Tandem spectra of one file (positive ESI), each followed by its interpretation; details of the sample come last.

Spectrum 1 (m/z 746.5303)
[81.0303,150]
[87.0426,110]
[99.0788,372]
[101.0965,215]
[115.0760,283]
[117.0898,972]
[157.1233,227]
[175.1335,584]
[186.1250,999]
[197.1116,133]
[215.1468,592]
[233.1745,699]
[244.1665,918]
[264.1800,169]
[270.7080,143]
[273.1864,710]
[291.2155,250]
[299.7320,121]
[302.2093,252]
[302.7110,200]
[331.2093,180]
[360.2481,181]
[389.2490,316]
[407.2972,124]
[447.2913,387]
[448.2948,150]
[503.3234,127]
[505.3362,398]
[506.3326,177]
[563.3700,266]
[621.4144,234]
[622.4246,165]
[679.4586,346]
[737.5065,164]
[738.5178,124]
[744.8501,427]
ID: Low-mass fragments fit 115.0760 C6H11O2+, 101.0965 C6H13O+. No confident formula. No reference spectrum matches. Observed at 8.4 min.

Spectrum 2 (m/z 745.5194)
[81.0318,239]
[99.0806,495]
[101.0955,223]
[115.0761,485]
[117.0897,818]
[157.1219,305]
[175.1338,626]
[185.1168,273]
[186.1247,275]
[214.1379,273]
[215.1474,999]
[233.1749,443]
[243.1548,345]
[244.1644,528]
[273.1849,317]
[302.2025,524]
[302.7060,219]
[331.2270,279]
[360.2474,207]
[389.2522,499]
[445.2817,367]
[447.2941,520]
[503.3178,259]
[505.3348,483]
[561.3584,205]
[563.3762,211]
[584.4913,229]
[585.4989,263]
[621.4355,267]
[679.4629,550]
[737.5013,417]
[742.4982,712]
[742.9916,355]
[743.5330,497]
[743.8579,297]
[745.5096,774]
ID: Low-mass fragments fit 115.0761 C6H11O2+, 99.0806 C6H11O+. No confident formula. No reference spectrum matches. Observed at 8.5 min.

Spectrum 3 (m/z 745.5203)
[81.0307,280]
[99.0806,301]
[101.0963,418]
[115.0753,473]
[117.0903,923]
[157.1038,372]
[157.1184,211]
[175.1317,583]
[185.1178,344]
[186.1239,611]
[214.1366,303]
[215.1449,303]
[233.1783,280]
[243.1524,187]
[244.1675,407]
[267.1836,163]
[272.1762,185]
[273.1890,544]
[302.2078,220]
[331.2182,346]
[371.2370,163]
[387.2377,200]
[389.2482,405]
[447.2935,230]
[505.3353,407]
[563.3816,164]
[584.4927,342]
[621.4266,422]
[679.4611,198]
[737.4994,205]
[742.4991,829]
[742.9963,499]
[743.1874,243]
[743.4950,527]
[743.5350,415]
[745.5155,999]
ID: Low-mass fragments fit 115.0753 C6H11O2+, 101.0963 C6H13O+, 99.0806 C6H11O+. No confident formula. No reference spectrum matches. Observed at 8.5 min.

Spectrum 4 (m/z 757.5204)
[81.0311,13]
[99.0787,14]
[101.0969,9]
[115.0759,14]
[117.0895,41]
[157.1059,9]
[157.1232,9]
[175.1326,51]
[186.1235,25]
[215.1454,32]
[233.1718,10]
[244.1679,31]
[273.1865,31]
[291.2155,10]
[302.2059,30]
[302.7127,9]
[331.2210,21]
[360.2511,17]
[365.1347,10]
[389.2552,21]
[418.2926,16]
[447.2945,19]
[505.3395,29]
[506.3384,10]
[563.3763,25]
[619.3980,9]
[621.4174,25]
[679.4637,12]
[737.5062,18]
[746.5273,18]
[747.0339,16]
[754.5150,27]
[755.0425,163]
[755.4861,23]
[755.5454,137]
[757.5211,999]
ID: Tentative composition C41H75NO9P+. What was isolated is the M+1 isotope of that ion. Observed at 8.4 min.

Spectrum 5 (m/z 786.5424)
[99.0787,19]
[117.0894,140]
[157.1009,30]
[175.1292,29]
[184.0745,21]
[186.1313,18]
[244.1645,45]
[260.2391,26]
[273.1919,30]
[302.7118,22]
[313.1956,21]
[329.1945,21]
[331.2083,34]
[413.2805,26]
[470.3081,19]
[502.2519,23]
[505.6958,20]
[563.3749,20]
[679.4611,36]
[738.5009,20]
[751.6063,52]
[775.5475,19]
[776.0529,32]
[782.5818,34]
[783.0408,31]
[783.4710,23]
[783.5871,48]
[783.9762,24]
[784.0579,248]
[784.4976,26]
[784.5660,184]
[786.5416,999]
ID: Tentative composition C46H77NO7P+. This scan alone may not settle the call. Observed at 8.5 min.

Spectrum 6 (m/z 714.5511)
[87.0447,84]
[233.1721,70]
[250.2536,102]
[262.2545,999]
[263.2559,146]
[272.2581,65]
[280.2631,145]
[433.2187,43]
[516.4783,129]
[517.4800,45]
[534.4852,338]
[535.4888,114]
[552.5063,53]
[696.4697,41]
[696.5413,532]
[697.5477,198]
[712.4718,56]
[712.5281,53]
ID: The ion is C40H76NO9+. Class: Sphingolipids. (p = 1.00). Observed at 8.5 min.
Annotated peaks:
87.0447 = C4H7O2+
250.2536 = C17H32N+
272.2581 = C16H34NO2+
280.2631 = C18H34NO+
516.4783 = C34H62NO2+ (C6H14O7 lost)
534.4852 = C34H64NO3+ (C6H12O6 lost)
696.5413 = C40H74NO8+ (H2O lost)

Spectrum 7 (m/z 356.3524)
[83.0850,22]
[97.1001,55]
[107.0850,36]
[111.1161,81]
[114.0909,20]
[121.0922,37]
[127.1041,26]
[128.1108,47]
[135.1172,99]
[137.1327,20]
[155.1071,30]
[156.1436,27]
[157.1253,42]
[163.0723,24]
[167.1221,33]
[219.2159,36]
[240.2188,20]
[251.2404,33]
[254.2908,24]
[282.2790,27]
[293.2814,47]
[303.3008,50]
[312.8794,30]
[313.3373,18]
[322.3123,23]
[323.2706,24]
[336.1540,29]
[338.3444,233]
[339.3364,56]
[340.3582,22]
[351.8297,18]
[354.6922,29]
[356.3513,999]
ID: Tentative composition C22H46NO2+. Observed at 8.4 min.

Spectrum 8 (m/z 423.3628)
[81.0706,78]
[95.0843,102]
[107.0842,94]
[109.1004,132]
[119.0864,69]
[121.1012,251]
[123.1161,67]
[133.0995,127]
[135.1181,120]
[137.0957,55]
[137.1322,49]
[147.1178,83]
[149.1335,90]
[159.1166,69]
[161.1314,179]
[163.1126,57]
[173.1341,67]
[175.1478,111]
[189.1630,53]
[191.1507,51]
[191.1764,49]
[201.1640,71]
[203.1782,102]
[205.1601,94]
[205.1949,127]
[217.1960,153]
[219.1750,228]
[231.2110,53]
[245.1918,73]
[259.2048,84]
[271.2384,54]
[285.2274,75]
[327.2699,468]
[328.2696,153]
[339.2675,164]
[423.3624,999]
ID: Ion C30H47O+, likely [M+H]+ of C30H46O; structure open. (p = 0.83). Observed at 8.4 min.
Annotated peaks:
81.0706 = C6H9+
109.1004 = C8H13+
121.1012 = C9H13+
123.1161 = C9H15+
137.0957 = C9H13O+
137.1322 = C10H17+
159.1166 = C12H15+
161.1314 = C12H17+
175.1478 = C13H19+
189.1630 = C14H21+
201.1640 = C15H21+
203.1782 = C15H23+
205.1949 = C15H25+
217.1960 = C16H25+
219.1750 = C15H23O+
231.2110 = C17H27+ (C13H20O lost)
259.2048 = C18H27O+ (C12H20 lost)
339.2675 = C24H35O+ (C6H12 lost)
423.3624 = C30H47O+ (precursor)

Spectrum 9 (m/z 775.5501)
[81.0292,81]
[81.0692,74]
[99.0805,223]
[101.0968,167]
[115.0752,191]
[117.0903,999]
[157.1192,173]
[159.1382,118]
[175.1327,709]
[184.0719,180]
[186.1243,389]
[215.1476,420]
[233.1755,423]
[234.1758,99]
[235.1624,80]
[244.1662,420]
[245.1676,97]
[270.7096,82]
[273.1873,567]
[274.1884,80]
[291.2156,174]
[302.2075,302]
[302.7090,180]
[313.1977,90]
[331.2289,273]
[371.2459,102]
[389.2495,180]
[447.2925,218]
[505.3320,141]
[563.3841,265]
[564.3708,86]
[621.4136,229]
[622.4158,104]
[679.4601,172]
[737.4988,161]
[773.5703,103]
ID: Low-mass fragments fit 159.1382 C9H19O2+, 101.0968 C6H13O+, 99.0805 C6H11O+, 81.0692 C6H9+. No confident formula. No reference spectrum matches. Observed at 8.6 min.

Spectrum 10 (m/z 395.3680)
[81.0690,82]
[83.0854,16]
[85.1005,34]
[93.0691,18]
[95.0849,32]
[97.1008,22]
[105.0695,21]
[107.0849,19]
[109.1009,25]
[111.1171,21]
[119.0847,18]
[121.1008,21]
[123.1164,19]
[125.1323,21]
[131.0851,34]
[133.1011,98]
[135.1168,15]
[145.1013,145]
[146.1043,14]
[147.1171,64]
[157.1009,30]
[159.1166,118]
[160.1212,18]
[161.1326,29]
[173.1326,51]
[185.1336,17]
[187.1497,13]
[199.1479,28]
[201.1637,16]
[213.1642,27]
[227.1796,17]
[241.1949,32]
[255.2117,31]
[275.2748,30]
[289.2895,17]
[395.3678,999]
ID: Tentative composition C29H47+. (p = 0.88). Observed at 8.4 min.
Annotated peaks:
81.0690 = C6H9+
83.0854 = C6H11+
85.1005 = C6H13+
93.0691 = C7H9+
95.0849 = C7H11+
97.1008 = C7H13+
105.0695 = C8H9+
107.0849 = C8H11+
109.1009 = C8H13+
111.1171 = C8H15+
119.0847 = C9H11+
121.1008 = C9H13+
123.1164 = C9H15+
125.1323 = C9H17+
131.0851 = C10H11+
133.1011 = C10H13+
135.1168 = C10H15+
145.1013 = C11H13+
147.1171 = C11H15+
157.1009 = C12H13+
159.1166 = C12H15+
161.1326 = C12H17+
173.1326 = C13H17+
199.1479 = C15H19+ (C14H28 lost)
201.1637 = C15H21+ (C14H26 lost)
213.1642 = C16H21+ (C13H26 lost)
227.1796 = C17H23+ (C12H24 lost)
241.1949 = C18H25+ (C11H22 lost)
255.2117 = C19H27+ (C10H20 lost)
289.2895 = C21H37+ (C8H10 lost)
395.3678 = C29H47+ (precursor)
Ranked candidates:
Ikshusterol, CCC(CCC(C)C1CCC2C3C(O)C=C4CC(O)CCC4(C)C3CCC12C)C(C)C as [M+H-2H2O]+ (19%)
Stigmast-4-ene-3,6-diol, CCC(CCC(C)C1CCC2C3CC(O)C4=CC(O)CCC4(C)C3CCC12C)C(C)C as [M+H-2H2O]+ (4%)
CCC(CCC(C)C1CCC2C3C=CC4=CC=CCC4(C)C3CCC12C)C(C)C as [M+H]+ (4%)
not listed (73%)

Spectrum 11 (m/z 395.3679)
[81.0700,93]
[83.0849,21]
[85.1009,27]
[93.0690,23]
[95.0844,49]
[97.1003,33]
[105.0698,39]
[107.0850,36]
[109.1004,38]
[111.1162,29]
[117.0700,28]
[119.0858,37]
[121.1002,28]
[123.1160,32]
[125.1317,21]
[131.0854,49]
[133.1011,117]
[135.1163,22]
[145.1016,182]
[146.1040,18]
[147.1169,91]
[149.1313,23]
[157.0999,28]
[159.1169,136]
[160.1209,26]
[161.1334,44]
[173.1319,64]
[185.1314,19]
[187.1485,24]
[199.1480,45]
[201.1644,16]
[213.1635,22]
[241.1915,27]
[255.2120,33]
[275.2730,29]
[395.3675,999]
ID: Tentative composition C29H47+. Class: Steroids and steroid derivatives. (p = 0.88). Observed at 8.4 min.
Annotated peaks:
81.0700 = C6H9+
83.0849 = C6H11+
85.1009 = C6H13+
93.0690 = C7H9+
97.1003 = C7H13+
105.0698 = C8H9+
107.0850 = C8H11+
109.1004 = C8H13+
111.1162 = C8H15+
117.0700 = C9H9+
119.0858 = C9H11+
121.1002 = C9H13+
123.1160 = C9H15+
125.1317 = C9H17+
131.0854 = C10H11+
133.1011 = C10H13+
135.1163 = C10H15+
145.1016 = C11H13+
147.1169 = C11H15+
149.1313 = C11H17+
159.1169 = C12H15+
173.1319 = C13H17+
185.1314 = C14H17+
187.1485 = C14H19+
199.1480 = C15H19+ (C14H28 lost)
201.1644 = C15H21+ (C14H26 lost)
213.1635 = C16H21+ (C13H26 lost)
275.2730 = C20H35+ (C9H12 lost)
395.3675 = C29H47+ (precursor)
Ranked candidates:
Ikshusterol, CCC(CCC(C)C1CCC2C3C(O)C=C4CC(O)CCC4(C)C3CCC12C)C(C)C as [M+H-2H2O]+ (19%)
Stigmast-4-ene-3,6-diol, CCC(CCC(C)C1CCC2C3CC(O)C4=CC(O)CCC4(C)C3CCC12C)C(C)C as [M+H-2H2O]+ (4%)
CCC(CCC(C)C1CCC2C3C=CC4=CC=CCC4(C)C3CCC12C)C(C)C as [M+H]+ (4%)
not listed (73%)

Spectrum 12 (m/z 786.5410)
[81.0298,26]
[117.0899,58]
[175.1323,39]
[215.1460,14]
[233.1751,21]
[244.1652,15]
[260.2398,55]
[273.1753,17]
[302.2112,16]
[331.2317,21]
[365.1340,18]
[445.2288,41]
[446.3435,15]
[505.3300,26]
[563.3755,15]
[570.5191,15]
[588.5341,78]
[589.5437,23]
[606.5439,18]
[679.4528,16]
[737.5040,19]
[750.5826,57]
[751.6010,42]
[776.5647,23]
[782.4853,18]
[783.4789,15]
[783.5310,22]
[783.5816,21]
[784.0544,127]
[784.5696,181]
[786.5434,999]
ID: Tentative composition C46H77NO7P+. This scan alone may not settle the call. Observed at 8.5 min.

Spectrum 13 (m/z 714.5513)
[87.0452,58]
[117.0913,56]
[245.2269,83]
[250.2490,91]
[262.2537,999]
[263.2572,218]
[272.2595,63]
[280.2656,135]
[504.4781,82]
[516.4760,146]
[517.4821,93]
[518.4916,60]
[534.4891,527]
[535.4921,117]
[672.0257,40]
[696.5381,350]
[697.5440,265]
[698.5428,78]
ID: Tentatively the lipid HexCer 34:2;O3 (C40H75NO9, [M+H]+). (p = 0.59). Observed at 8.5 min.
Annotated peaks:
117.0913 = C6H13O2+
245.2269 = C18H29+
262.2537 = C18H32N+
272.2595 = C16H34NO2+
504.4781 = C33H62NO2+
516.4760 = C34H62NO2+ (C6H14O7 lost)
517.4821 = C31H65O5+ (C9H11NO4 lost)
518.4916 = C34H64NO2+ (C6H12O7 lost)
534.4891 = C34H64NO3+ (C6H12O6 lost)
696.5381 = C40H74NO8+ (H2O lost)
697.5440 = C40H75NO8+•

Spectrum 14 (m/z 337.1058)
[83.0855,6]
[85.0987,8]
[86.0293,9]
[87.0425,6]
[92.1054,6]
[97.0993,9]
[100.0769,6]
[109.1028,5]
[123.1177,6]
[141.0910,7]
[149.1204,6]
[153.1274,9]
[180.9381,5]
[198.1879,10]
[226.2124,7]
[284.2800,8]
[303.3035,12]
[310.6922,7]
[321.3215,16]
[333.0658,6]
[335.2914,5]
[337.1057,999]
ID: Tentative composition C18H18NaO5+. This scan alone may not settle the call. Observed at 8.4 min.

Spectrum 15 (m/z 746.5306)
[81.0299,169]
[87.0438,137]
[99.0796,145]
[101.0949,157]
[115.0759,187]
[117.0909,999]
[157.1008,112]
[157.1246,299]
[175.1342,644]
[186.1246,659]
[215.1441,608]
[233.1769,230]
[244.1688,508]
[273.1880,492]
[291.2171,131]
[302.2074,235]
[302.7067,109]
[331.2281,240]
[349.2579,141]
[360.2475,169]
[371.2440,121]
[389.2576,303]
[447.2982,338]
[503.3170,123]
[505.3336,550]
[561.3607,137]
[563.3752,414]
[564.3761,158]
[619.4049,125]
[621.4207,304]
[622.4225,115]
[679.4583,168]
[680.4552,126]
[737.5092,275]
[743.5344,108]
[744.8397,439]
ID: Low-mass fragments fit 157.1008 C12H13+, 117.0909 C6H13O2+, 115.0759 C6H11O2+, 87.0438 C4H7O2+. No confident formula. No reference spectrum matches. Observed at 8.4 min.

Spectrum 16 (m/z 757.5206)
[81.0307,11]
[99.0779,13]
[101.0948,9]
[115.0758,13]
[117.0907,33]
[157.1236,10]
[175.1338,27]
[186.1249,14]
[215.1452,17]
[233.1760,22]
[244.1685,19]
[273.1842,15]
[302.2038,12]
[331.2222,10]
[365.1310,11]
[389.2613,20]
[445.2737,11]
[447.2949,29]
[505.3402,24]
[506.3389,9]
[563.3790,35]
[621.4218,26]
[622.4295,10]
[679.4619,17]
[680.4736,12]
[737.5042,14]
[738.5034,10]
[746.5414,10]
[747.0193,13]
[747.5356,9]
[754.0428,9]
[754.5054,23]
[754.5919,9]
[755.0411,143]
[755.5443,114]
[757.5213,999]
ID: Tentative composition C41H75NO9P+. What was isolated is the M+1 isotope of that ion. Observed at 8.4 min.

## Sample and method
Sample origin: Homo sapiens
Acquired on: maXis
Sample: material: feces
Project: Danone fermentation study
Repository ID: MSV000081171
